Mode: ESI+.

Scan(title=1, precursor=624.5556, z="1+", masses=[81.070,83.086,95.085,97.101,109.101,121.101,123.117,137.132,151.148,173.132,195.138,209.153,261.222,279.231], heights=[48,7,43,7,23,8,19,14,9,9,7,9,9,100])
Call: Ion formula probably C38H74NO5+. Eluted at 7.7 min.
Peak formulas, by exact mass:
81.070 C6H9+
83.086 C6H11+
95.085 C7H11+
97.101 C7H13+
109.101 C8H13+
121.101 C9H13+
123.117 C9H15+
137.132 C10H17+
151.148 C11H19+
173.132 C13H17+
195.138 C12H19O2+
209.153 C13H21O2+
261.222 C18H29O+
279.231 C18H31O2+

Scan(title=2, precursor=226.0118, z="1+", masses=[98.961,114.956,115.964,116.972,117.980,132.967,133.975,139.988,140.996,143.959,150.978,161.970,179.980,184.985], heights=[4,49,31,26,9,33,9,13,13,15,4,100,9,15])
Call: Likely inorganic or metal-containing ion. (p = 0.80). Eluted at 7.8 min.

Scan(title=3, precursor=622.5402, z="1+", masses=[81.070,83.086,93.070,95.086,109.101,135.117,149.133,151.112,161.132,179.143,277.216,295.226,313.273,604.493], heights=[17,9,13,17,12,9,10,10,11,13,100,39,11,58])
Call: Ion formula probably C38H72NO5+. This ion alone may not settle the call. (p = 0.66). Eluted at 7.8 min.
Peak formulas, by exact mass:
81.070 C6H9+
83.086 C6H11+
93.070 C7H9+
95.086 C7H11+
109.101 C8H13+
135.117 C10H15+
149.133 C11H17+
151.112 C10H15O+
161.132 C12H17+
179.143 C12H19O+
277.216 C18H29O2+
295.226 C18H31O3+
313.273 C19H37O3+

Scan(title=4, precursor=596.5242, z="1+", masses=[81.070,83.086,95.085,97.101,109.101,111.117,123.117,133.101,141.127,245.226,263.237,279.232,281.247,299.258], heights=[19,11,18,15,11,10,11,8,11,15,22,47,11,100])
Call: Likely formula C36H66O5 ([M+NH4]+, ion C36H70NO5+). (p = 0.74). Eluted at 7.8 min.
Peak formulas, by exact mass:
81.070 C6H9+
83.086 C6H11+
95.085 C7H11+
97.101 C7H13+
109.101 C8H13+
111.117 C8H15+
123.117 C9H15+
133.101 C10H13+
141.127 C9H17O+
245.226 C18H29+
263.237 C18H31O+
279.232 C18H31O2+
281.247 C18H33O2+
299.258 C18H35O3+

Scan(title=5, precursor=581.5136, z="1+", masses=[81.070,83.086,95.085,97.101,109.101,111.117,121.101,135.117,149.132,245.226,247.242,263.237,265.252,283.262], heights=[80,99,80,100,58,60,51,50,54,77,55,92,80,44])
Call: Likely formula C36H68O5 ([M+H]+, ion C36H69O5+). (p = 0.72). Eluted at 7.8 min.
Peak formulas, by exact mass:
81.070 C6H9+
83.086 C6H11+
95.085 C7H11+
97.101 C7H13+
109.101 C8H13+
111.117 C8H15+
121.101 C9H13+
135.117 C10H15+
149.132 C11H17+
245.226 C18H29+
247.242 C18H31+
263.237 C18H31O+
265.252 C18H33O+
283.262 C18H35O2+
Chance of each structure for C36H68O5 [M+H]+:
12-(12-hydroxyoctadecanoyloxy)octadec-9-enoic acid, CCCCCCC(O)CCCCCCCCCCC(=O)OC(CC=CCCCCCCCC(=O)O)CCCCCC 16%
[(Z,12R)-12-hydroxyoctadec-9-enoyl] 12-hydroxyoctadecanoate, CCCCCCC(O)CC=CCCCCCCCC(=O)OC(=O)CCCCCCCCCCC(O)CCCCCC 7%
not listed 77%

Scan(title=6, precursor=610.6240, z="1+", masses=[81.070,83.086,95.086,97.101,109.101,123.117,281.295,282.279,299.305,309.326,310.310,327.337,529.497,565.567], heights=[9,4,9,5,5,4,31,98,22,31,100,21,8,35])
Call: Losses from the precursor: C2H7N to 565.567. Small ions: 97.101 C7H13+, 95.086 C7H11+, 81.070 C6H9+. Candidate ion formulas, none certain: C38H80N3O2+ 0.32. Eluted at 8.0 min.

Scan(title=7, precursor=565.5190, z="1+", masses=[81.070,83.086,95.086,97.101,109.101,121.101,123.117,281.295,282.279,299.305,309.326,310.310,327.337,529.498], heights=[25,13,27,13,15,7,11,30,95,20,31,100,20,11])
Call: Ion formula probably C36H69O4+. A better scan would help confirm this. Much of the strong signal is not assigned to this ion. Eluted at 8.0 min.

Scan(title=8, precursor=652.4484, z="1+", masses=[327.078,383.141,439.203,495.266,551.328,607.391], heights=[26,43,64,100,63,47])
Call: Losses from the precursor: C2H7N to 607.391. Candidate ion formulas, none certain: C40H63NO4P+ 0.13. Eluted at 8.1 min.

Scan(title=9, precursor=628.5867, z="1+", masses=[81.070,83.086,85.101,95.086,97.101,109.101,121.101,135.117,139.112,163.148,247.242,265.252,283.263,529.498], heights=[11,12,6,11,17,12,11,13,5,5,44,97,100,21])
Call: [M+NH4]+ of C38H74O5; a weak lead is (18-methoxy-18-oxooctadecan-7-yl) 12-methoxyoctadecanoate, CCCCCCC(CCCCCCCCCCC(=O)OC(CCCCCC)CCCCCCCCCCC(=O)OC)OC or something close to it. (p = 0.51). Eluted at 8.1 min.
Peak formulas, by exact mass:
81.070 C6H9+
83.086 C6H11+
85.101 C6H13+
95.086 C7H11+
97.101 C7H13+
109.101 C8H13+
121.101 C9H13+
135.117 C10H15+
139.112 C9H15O+
163.148 C12H19+
247.242 C18H31+
265.252 C18H33O+
283.263 C18H35O2+
529.498 C36H65O2+ loss of C2H13NO3
Chance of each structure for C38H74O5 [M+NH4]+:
(18-ethoxy-18-oxooctadecan-7-yl) 12-hydroxyoctadecanoate, CCCCCCC(O)CCCCCCCCCCC(=O)OC(CCCCCC)CCCCCCCCCCC(=O)OCC 10%
(18-methoxy-18-oxooctadecan-7-yl) 12-methoxyoctadecanoate, CCCCCCC(CCCCCCCCCCC(=O)OC(CCCCCC)CCCCCCCCCCC(=O)OC)OC 5%
not listed 85%

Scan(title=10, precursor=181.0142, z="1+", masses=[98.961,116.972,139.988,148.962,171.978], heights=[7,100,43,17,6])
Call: Likely inorganic or metal-containing ion. (p = 0.80). Eluted at 8.1 min.

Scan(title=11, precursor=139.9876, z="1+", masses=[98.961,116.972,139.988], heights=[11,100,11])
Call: Likely inorganic or metal-containing ion. (p = 0.65). Eluted at 8.1 min.

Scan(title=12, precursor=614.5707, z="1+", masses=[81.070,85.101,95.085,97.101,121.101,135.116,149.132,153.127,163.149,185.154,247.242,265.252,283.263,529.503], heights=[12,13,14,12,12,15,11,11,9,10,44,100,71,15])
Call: Ion formula probably C37H76NO5+. Eluted at 8.2 min.
Peak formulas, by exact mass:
81.070 C6H9+
85.101 C6H13+
95.085 C7H11+
97.101 C7H13+
121.101 C9H13+
135.116 C10H15+
149.132 C11H17+
153.127 C10H17O+
163.149 C12H19+
185.154 C11H21O2+
247.242 C18H31+
265.252 C18H33O+
283.263 C18H35O2+

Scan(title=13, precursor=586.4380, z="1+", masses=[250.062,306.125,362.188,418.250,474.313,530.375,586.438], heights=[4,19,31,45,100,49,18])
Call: Likely formula C36H60NO3P ([M+H]+, ion C36H61NO3P+). (p = 0.82). Eluted at 8.2 min.
Peak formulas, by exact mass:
250.062 C12H13NO3P+
306.125 C16H21NO3P+
362.188 C20H29NO3P+
418.250 C24H37NO3P+ loss of C12H24
474.313 C28H45NO3P+ loss of C8H16
530.375 C32H53NO3P+ loss of C4H8
586.438 precursor
Chance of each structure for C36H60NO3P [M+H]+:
CCCCN(CCCC)P(=O)(Oc1ccc(C(C)(C)C)cc1C(C)(C)C)Oc1ccc(C(C)(C)C)cc1C(C)(C)C (in silico) 11%
CC(C)(C)c1cc(C(C)(C)C)c(OP(N)(=O)Oc2c(C(C)(C)C)cc(C(C)(C)C)cc2C(C)(C)C)c(C(C)(C)C)c1 (in silico) 3%
not listed 86%

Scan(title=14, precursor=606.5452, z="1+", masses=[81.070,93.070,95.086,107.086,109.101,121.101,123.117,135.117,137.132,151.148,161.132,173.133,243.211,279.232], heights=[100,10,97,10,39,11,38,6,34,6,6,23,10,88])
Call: [M+NH4]+ of C38H68O4; a weak lead is CCC=CCC=CCC=CCCCCCCCC(=O)OC(CCCCCC)CCCCCCCCCCCCC(=O)O or something close to it. Likely class: Fatty Acyls. (p = 0.51). Eluted at 8.5 min.
Peak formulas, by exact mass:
81.070 C6H9+
93.070 C7H9+
95.086 C7H11+
107.086 C8H11+
109.101 C8H13+
121.101 C9H13+
123.117 C9H15+
135.117 C10H15+
137.132 C10H17+
151.148 C11H19+
161.132 C12H17+
173.133 C13H17+
243.211 C18H27+
279.232 C18H31O2+

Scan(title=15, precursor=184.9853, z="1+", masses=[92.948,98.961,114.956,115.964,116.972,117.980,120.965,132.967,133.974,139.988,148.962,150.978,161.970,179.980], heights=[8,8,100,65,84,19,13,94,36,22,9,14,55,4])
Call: Likely inorganic or metal-containing ion. (p = 0.80). Eluted at 8.5 min.

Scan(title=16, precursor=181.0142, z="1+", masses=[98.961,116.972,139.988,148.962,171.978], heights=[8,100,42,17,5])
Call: Likely inorganic or metal-containing ion. (p = 0.80). Eluted at 8.5 min.

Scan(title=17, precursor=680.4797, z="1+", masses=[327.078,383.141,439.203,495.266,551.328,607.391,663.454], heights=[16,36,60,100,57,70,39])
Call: [M+NH4]+ of C42H63O4P, probably Tris(2,4-di-tert-butylphenyl)phosphate, CC(C)(C)c1ccc(OP(=O)(Oc2ccc(C(C)(C)C)cc2C(C)(C)C)Oc2ccc(C(C)(C)C)cc2C(C)(C)C)c(C(C)(C)C)c1. Likely class: Organic phosphoric acids and derivatives. (p = 0.84). Eluted at 8.6 min.
Peak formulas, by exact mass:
327.078 C18H16O4P+
383.141 C22H24O4P+
439.203 C26H32O4P+
495.266 C30H40O4P+ loss of C12H27N
551.328 C34H48O4P+ loss of C8H19N
607.391 C38H56O4P+ loss of C4H11N
663.454 C42H64O4P+ loss of NH3
Chance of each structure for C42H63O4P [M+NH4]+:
Tris(2,4-di-tert-butylphenyl)phosphate, CC(C)(C)c1ccc(OP(=O)(Oc2ccc(C(C)(C)C)cc2C(C)(C)C)Oc2ccc(C(C)(C)C)cc2C(C)(C)C)c(C(C)(C)C)c1 84%
not listed 16%

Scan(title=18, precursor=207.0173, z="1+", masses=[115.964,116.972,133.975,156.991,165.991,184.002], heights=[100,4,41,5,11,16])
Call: Likely inorganic or metal-containing ion. A better scan would help confirm this. (p = 0.78). Eluted at 8.6 min.

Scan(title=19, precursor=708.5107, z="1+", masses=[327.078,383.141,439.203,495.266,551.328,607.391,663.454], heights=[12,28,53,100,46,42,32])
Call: Ion formula probably C45H71ClNO3+. A better scan would help confirm this. (p = 0.75). Eluted at 8.6 min.
Peak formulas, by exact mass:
327.078 C19H16ClO3+
383.141 C23H24ClO3+
439.203 C27H32ClO3+
495.266 C31H40ClO3+
551.328 C35H48ClO3+ loss of C10H23N
607.391 C39H56ClO3+ loss of C6H15N
663.454 C43H64ClO3+ loss of C2H7N

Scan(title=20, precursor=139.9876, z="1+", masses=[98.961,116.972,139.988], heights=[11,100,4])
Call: Likely inorganic or metal-containing ion. (p = 0.65). Eluted at 8.7 min.

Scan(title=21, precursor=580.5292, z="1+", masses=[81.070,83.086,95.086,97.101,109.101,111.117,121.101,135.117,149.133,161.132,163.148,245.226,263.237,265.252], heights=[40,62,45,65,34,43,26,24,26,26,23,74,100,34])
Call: Likely formula C36H66O4 ([M+NH4]+, ion C36H70NO4+). Likely class: Fatty Acyls. (p = 0.74). Eluted at 8.7 min.
Peak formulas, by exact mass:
81.070 C6H9+
83.086 C6H11+
95.086 C7H11+
97.101 C7H13+
109.101 C8H13+
111.117 C8H15+
121.101 C9H13+
135.117 C10H15+
149.133 C11H17+
161.132 C12H17+
163.148 C12H19+
245.226 C18H29+
263.237 C18H31O+
265.252 C18H33O+
Chance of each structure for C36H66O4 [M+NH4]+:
Ricinoleic acid-C18:1, CCCCCCCCC=CCCCCCCCC(=O)OC(CC=CCCCCCCCC(=O)O)CCCCCC 8%
FAHFA 36:2, CCCCCCCCC=CCCCCCCCC(=O)OC(C=CCCCCCCCC)CCCCCCC(=O)O 4%
not listed 88%

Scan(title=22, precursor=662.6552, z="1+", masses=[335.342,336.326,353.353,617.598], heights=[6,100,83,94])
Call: Ion formula probably C42H84N3O2+. (p = 0.53). Eluted at 9.1 min.
Peak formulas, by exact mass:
335.342 C22H43N2+
336.326 C22H42NO+
353.353 C22H45N2O+
617.598 C40H77N2O2+ loss of C2H7N

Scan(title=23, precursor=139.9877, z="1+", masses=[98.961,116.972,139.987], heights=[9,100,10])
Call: Likely inorganic or metal-containing ion. (p = 0.80). Eluted at 9.2 min.

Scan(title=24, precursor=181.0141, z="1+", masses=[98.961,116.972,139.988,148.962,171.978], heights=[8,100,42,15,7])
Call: Likely inorganic or metal-containing ion. (p = 0.80). Eluted at 9.2 min.

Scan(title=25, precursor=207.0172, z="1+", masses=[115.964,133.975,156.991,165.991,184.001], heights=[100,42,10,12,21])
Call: Likely inorganic or metal-containing ion. A better scan would help confirm this. (p = 0.78). Eluted at 9.2 min.

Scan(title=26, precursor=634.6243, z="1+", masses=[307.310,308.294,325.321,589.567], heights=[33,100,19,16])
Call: Ion formula probably C40H80N3O2+. (p = 0.68). Eluted at 9.2 min.
Peak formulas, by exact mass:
307.310 C20H39N2+
308.294 C20H38NO+
325.321 C20H41N2O+
589.567 C38H73N2O2+ loss of C2H7N

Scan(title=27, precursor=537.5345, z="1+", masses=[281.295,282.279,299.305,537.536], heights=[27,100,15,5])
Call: [M+H]+ of C34H68N2O2; probably N-[2-(hexadecanoylamino)ethyl]hexadecanamide, CCCCCCCCCCCCCCCC(=O)NCCNC(=O)CCCCCCCCCCCCCCC or a near isomer. (p = 0.73). Eluted at 9.3 min.
Peak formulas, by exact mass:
281.295 C18H37N2+
282.279 C18H36NO+
299.305 C18H39N2O+
537.536 precursor
Chance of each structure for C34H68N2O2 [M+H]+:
N-[2-(hexadecanoylamino)ethyl]hexadecanamide, CCCCCCCCCCCCCCCC(=O)NCCNC(=O)CCCCCCCCCCCCCCC 73%
2-hexyl-N-[2-(2-hexyldecanoylamino)ethyl]decanamide, CCCCCCCCC(CCCCCC)C(=O)NCCNC(=O)C(CCCCCC)CCCCCCCC 4%
not listed 23%

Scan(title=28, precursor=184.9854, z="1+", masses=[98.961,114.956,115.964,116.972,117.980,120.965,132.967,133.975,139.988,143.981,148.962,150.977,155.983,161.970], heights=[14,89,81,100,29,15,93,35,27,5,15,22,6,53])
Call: Likely inorganic or metal-containing ion. (p = 0.80). Eluted at 9.3 min.

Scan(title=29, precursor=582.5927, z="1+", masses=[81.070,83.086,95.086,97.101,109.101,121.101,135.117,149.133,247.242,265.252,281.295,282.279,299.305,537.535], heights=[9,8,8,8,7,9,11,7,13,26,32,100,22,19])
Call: [M+NH4]+ of C36H72N2O2; a weak lead is N-[2-(hexadecanoylamino)ethyl]octadecanamide, CCCCCCCCCCCCCCCCCC(=O)NCCNC(=O)CCCCCCCCCCCCCCC or something close to it. A better scan would help confirm this. (p = 0.55). Eluted at 9.3 min.
Peak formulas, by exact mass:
81.070 C6H9+
83.086 C6H11+
95.086 C7H11+
97.101 C7H13+
109.101 C8H13+
121.101 C9H13+
135.117 C10H15+
149.133 C11H17+
247.242 C18H31+
265.252 C18H33O+
281.295 C18H37N2+
282.279 C18H36NO+
299.305 C18H39N2O+
537.535 C34H69N2O2+ loss of C2H7N
Chance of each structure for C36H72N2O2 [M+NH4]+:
N-[2-(hexadecanoylamino)ethyl]octadecanamide, CCCCCCCCCCCCCCCCCC(=O)NCCNC(=O)CCCCCCCCCCCCCCC 55%
not listed 45%

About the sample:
Species: Homo sapiens
MS platform: Q Exactive
Preparation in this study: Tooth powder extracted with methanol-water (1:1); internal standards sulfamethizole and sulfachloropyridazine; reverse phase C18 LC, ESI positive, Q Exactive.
Run details: method: C18 reverse phase, ESI positive, Q Exactive; clinical group: no disease reported; material: tooth powder; extract: methanol-water (1:1)
Project: phase2 1000 teeth
MassIVE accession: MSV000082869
